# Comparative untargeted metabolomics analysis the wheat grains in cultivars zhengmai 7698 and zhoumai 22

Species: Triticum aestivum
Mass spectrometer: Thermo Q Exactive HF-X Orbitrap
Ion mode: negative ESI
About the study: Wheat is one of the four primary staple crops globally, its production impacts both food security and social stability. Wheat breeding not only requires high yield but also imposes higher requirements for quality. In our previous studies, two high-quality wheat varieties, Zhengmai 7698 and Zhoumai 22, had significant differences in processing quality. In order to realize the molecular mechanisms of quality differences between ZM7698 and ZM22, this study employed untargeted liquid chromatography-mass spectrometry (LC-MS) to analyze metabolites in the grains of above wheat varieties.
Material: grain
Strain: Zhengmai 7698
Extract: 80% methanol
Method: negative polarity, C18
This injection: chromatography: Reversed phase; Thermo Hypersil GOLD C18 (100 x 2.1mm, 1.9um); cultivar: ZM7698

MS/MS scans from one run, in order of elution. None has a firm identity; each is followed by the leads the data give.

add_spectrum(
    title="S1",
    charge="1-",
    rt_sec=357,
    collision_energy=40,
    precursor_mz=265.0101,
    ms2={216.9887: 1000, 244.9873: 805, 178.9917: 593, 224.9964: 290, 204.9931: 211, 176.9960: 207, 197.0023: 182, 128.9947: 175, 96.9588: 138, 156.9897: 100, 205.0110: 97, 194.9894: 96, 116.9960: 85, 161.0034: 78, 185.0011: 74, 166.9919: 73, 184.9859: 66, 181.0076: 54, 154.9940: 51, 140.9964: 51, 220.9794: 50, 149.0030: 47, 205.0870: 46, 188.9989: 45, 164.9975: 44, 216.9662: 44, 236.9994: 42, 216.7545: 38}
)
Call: Ion formula probably C8H4F7O2-. This ion alone may not settle the call. The spectrum may be mixed.
Fragment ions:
216.9887 C7F7- loss of CH4O2
185.0011 C6H2F5O- loss of C2H2F2O
164.9975 C3H2F5O2-
156.9897 C4HF4O2-
149.0030 C3H2F5O-

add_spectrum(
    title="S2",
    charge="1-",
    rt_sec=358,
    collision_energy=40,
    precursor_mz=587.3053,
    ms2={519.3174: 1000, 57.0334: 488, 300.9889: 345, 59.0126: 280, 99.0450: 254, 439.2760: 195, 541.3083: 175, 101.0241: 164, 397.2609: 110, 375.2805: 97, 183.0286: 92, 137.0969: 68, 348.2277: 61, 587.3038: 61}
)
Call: Ion formula probably C27H48NaO12-. This ion alone may not settle the call.

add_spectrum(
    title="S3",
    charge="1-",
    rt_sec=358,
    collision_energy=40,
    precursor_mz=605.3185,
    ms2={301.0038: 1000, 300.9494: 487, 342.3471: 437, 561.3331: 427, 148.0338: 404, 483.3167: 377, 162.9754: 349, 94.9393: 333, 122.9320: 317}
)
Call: Ion formula probably C29H49O13-. This ion alone may not settle the call.

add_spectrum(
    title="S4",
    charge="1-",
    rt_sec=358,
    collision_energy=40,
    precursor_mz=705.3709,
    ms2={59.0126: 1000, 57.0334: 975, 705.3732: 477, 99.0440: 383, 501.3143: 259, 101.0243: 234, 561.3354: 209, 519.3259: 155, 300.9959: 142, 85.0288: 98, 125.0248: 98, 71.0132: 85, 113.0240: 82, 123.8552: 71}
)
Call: Candidate ion formulas, none certain: C35H53N4O11- (91% of fragment height). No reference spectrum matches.

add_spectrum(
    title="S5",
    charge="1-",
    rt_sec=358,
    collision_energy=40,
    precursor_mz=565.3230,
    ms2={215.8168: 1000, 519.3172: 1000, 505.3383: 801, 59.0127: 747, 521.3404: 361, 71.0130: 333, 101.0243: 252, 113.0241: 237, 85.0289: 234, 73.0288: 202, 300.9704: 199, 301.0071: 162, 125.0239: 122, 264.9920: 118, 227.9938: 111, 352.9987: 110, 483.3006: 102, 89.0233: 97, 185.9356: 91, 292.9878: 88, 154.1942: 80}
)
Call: Ion formula probably C27H49O12-. This ion alone may not settle the call.

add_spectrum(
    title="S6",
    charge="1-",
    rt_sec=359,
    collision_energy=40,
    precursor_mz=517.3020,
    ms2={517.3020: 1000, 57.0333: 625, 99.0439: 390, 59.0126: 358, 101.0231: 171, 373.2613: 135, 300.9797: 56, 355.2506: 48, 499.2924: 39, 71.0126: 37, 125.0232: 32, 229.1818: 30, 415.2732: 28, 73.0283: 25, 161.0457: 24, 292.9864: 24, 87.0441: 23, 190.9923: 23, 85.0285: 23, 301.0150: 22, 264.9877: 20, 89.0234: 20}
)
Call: Candidate ion formulas, none certain: C27H41N4O6- (78% of fragment height). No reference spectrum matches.

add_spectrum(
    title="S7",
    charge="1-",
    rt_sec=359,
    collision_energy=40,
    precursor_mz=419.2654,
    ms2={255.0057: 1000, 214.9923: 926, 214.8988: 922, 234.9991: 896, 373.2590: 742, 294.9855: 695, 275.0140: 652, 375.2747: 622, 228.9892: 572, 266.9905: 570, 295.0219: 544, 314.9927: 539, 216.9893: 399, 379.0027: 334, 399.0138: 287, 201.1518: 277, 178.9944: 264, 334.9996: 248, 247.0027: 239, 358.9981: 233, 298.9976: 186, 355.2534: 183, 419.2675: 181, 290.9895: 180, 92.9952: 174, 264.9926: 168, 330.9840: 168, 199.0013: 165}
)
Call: Ion formula probably C21H39O8-. This ion alone may not settle the call. Much of the strong signal is not assigned to this ion. The spectrum may be mixed.

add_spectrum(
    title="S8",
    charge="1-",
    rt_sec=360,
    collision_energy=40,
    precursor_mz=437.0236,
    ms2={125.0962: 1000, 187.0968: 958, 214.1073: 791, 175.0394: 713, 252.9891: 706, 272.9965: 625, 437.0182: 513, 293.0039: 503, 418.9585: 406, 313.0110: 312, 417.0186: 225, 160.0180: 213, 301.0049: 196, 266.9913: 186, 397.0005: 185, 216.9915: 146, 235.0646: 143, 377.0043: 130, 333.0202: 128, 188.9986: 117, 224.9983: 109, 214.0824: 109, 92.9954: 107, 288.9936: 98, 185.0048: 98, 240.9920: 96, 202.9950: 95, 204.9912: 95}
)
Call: No confident formula. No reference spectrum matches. The spectrum may be mixed.

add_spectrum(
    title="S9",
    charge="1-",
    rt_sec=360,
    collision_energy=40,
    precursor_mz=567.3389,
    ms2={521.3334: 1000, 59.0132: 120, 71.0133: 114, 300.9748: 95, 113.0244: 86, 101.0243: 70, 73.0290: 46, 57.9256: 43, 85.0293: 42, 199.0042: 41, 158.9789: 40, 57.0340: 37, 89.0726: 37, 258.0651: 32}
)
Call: Ion formula probably C27H51O12-.

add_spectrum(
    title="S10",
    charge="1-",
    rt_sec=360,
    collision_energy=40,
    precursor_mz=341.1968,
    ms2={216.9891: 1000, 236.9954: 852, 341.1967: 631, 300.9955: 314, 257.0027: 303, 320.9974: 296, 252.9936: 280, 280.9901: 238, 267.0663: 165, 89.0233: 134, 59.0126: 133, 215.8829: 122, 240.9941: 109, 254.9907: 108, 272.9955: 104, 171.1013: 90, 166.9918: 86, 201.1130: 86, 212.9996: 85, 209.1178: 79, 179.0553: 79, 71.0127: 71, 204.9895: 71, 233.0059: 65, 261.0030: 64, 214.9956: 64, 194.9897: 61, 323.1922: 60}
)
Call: No confident formula. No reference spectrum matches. The spectrum may be mixed.

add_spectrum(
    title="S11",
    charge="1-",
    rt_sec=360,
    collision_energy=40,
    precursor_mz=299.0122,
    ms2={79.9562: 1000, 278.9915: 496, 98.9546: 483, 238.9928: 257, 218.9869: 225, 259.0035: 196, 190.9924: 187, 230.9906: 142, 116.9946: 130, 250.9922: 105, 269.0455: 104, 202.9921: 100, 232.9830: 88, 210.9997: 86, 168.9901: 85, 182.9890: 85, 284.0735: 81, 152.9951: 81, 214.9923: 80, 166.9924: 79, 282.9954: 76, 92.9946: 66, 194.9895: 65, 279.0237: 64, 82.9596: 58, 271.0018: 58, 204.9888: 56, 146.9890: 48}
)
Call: Likely inorganic or metal-containing ion. A better scan would help confirm this. The spectrum may be mixed.

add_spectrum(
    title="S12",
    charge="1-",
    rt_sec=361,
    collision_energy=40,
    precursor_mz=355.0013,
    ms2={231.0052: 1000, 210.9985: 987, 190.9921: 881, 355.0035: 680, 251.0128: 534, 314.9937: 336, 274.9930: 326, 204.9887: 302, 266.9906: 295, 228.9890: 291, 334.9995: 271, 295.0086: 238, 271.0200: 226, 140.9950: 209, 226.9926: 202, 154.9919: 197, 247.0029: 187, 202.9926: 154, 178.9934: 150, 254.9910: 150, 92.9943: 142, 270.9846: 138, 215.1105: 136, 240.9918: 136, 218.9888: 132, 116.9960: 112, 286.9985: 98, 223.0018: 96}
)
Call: Probably not a sample metabolite as such: cobalt adduct ion, CoC9H16N2O7S-. The spectrum may be mixed.

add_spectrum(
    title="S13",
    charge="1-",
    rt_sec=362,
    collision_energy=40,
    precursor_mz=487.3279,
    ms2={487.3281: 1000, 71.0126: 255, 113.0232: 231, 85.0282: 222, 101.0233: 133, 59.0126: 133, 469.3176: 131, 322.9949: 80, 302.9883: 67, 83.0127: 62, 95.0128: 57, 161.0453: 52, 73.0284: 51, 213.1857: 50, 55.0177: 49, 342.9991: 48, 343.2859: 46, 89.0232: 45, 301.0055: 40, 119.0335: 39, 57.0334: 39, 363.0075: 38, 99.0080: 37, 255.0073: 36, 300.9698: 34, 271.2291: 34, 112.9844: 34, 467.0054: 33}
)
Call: Candidate ion formulas, none certain: C27H43N4O4- (73% of fragment height). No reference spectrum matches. The spectrum may be mixed.

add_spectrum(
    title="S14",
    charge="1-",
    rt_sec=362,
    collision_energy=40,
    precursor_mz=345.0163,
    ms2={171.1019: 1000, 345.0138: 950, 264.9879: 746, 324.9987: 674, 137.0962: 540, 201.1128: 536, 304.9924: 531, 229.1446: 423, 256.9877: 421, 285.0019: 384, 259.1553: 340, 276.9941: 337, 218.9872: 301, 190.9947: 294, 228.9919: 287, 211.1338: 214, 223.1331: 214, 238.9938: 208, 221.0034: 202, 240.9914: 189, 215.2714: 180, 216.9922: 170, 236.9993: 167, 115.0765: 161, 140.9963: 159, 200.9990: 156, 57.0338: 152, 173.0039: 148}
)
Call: No confident formula. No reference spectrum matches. The spectrum may be mixed.

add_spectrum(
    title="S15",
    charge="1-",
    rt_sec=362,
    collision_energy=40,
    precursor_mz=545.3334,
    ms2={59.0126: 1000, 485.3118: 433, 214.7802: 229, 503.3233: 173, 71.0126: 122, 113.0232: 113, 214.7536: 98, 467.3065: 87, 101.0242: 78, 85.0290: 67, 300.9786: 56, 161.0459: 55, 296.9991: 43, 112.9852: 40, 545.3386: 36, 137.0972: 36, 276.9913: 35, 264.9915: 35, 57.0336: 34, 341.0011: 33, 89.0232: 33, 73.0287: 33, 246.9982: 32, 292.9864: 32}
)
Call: Ion formula probably C28H49O10-. A better scan would help confirm this.
Fragment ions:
113.0232 C5H5O3-
101.0242 C4H5O3-
85.0290 C4H5O2-
71.0126 C3H3O2-
59.0126 C2H3O2-

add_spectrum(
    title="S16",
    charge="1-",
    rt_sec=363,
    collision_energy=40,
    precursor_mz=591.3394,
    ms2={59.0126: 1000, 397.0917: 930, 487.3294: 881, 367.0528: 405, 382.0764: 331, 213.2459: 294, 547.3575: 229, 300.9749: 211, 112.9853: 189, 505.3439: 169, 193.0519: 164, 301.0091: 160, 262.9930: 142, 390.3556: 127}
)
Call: Ion formula probably C29H51O12-. A better scan would help confirm this. Much of the strong signal is not assigned to this ion.

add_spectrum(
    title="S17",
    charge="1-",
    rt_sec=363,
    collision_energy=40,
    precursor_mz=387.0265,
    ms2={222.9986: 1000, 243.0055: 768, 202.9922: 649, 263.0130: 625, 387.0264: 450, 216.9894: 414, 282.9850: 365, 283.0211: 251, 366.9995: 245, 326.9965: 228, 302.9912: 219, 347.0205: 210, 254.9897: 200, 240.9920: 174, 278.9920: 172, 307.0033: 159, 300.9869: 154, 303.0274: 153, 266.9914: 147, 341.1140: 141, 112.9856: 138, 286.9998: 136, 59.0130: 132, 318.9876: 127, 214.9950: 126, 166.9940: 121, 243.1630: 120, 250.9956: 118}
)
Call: Likely metal adduct ion. The spectrum may be mixed.

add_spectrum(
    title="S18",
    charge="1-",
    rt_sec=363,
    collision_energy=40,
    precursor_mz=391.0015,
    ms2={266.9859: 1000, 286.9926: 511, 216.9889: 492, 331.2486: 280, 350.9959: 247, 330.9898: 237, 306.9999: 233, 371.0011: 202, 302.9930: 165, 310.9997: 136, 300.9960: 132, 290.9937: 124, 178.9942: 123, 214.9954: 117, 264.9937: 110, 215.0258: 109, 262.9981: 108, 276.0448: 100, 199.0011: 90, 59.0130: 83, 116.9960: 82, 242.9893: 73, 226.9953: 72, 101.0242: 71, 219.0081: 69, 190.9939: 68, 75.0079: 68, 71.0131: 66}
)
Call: No confident formula. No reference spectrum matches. The spectrum may be mixed.

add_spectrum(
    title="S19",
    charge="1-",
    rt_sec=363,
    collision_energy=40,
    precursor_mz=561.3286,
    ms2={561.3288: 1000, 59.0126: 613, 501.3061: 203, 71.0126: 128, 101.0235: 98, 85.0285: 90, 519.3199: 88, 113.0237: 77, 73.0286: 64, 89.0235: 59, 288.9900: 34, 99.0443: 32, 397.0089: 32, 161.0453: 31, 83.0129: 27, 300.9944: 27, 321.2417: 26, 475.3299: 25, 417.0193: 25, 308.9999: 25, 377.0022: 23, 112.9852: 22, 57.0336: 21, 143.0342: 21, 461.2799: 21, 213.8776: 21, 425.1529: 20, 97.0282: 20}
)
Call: Candidate ion formulas, none certain: C29H45N4O7- (75% of fragment height). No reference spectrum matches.
